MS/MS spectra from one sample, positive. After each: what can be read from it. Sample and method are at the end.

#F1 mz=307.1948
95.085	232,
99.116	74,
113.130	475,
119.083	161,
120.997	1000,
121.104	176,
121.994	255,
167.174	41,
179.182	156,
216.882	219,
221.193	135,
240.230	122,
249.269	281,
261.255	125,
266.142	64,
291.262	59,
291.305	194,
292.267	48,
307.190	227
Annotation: The ion is C15H31O4S+. This scan alone may not settle the call. Some main peaks are unassigned, so the spectrum may be mixed. tR 7.6 min.

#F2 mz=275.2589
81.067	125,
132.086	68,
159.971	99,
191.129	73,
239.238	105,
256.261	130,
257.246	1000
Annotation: Ion formula probably C16H35O3+. tR 7.6 min.
Peak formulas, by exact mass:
- 239.238 = C16H31O+
- 257.246 = C16H33O2+

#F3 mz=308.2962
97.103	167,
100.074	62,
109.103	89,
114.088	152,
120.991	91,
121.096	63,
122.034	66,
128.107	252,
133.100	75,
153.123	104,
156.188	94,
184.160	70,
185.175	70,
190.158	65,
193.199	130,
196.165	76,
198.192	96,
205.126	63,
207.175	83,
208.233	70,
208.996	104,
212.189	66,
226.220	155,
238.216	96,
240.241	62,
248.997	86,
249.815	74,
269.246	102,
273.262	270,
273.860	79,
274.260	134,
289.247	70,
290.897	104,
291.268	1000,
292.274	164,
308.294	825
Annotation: A weak lead: FA 20:2 amide, C20H37NO, [M+H]+. tR 7.4 min.

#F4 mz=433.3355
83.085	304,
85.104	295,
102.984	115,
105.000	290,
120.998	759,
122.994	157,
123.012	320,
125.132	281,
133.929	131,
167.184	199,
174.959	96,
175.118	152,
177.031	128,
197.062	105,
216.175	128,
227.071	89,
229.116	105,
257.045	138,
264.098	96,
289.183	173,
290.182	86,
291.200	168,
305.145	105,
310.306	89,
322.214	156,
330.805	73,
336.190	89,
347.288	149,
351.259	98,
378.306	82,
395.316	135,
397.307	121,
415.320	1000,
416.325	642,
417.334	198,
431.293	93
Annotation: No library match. No formula scored well. Fragments with one fitting formula: 125.132 C9H17+, 83.085 C6H11+. tR 7.6 min.

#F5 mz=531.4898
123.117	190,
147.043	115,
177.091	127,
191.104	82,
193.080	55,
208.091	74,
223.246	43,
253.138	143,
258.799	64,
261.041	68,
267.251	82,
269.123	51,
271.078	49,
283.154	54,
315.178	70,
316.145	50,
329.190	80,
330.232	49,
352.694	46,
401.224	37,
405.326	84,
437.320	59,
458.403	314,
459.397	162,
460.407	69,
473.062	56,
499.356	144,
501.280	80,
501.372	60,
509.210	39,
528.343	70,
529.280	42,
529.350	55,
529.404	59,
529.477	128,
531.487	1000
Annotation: Ion formula probably C34H63N2O2+. This scan alone may not settle the call. tR 7.4 min.

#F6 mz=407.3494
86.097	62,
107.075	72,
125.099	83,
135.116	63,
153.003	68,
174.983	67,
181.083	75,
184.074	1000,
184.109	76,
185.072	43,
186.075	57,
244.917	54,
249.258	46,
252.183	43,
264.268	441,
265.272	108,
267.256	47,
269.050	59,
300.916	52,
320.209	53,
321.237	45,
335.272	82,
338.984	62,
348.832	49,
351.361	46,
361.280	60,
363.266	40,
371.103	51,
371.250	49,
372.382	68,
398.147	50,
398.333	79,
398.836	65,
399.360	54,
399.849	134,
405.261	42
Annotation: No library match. No formula scored well. Fragments with one fitting formula: 135.116 C10H15+, 86.097 C5H12N+. tR 7.4 min.

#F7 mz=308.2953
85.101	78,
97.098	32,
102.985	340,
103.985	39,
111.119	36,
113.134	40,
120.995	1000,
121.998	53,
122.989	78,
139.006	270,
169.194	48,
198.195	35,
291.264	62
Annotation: Ion formula probably C20H38NO+. This scan alone may not settle the call. Some main peaks are unassigned, so the spectrum may be mixed. tR 7.5 min.

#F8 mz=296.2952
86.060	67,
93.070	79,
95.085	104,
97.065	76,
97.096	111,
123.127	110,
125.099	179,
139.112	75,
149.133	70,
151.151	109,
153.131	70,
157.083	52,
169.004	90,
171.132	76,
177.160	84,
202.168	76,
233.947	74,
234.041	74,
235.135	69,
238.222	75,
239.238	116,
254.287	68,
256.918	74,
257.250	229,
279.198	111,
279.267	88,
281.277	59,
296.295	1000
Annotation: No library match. No formula scored well. Neutral losses: NH3 to 279.267. Fragments with one fitting formula: 97.065 C6H9O+, 93.070 C7H9+, 86.060 C4H8NO+. tR 7.6 min.

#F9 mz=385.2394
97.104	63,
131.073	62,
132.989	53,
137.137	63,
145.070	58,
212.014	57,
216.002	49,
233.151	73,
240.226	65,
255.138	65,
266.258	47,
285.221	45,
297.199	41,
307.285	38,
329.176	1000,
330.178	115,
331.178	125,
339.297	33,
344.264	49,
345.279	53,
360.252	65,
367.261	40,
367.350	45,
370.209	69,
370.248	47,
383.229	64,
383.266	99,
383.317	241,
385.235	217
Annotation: Ion formula probably C24H33O4+. This scan alone may not settle the call. tR 7.6 min.
Peak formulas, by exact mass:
- 255.138 = C17H19O2+
- 285.221 = C20H29O+
- 329.176 = C20H25O4+
- 385.235 = C24H33O4+ (precursor)

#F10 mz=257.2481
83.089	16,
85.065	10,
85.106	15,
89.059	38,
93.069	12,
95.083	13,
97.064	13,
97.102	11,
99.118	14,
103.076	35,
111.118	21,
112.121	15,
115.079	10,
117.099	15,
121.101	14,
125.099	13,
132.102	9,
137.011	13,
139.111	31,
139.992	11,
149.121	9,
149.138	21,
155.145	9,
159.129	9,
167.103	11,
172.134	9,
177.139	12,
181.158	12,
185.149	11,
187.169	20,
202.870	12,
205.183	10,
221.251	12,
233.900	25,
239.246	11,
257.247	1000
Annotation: The ion is C16H33O2+. tR 7.5 min.

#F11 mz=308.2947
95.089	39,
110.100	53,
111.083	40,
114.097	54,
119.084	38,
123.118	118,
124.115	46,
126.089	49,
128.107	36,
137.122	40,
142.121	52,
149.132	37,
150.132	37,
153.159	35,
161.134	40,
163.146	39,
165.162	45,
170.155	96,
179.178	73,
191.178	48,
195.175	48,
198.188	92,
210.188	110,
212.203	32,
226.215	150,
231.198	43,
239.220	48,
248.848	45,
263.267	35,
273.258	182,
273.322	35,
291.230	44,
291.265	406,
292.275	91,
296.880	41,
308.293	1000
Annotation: Ion formula probably C20H38NO+. This scan alone may not settle the call. tR 7.4 min.

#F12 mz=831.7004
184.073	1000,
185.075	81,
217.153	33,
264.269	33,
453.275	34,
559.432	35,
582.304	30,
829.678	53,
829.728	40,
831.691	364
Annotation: A weak lead: SM 42:1;O3, C47H95N2O7P, [M+H]+. This scan alone may not settle the call. tR 7.5 min.
Peak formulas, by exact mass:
- 184.073 = C5H15NO4P+
- 831.691 = C47H96N2O7P+ (precursor)

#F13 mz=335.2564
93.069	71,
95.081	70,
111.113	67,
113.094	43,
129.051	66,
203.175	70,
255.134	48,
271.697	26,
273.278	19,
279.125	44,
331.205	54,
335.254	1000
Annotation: The ion is C19H36NaO3+. Another ion of the same compound would help confirm this. tR 7.6 min.

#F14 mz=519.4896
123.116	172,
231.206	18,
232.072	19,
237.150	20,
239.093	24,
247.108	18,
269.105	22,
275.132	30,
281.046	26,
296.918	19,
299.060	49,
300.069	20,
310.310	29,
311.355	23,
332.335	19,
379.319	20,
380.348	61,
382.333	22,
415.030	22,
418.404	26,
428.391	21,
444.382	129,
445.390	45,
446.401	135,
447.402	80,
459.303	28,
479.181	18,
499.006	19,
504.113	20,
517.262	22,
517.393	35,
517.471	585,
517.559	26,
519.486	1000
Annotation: Ion formula probably C33H63N2O2+. This scan alone may not settle the call. tR 7.5 min.

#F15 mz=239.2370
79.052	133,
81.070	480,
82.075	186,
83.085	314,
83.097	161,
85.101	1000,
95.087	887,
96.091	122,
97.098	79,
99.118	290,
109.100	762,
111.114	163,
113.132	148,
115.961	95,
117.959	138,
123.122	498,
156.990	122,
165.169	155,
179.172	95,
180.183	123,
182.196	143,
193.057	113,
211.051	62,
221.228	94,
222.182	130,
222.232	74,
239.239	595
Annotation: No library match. No formula scored well. Fragments with one fitting formula: 113.132 C8H17+, 85.101 C6H13+, 83.085 C6H11+, 81.070 C6H9+. tR 7.5 min.

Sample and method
Organism: Homo sapiens
Instrument: maXis
Sample: clinical group: severe dental caries; dentition stage: Mixed; extract: methanol-water (4:1); material: saliva; method: C18 reverse phase, ESI positive, maXis
Title: Children Saliva
Repository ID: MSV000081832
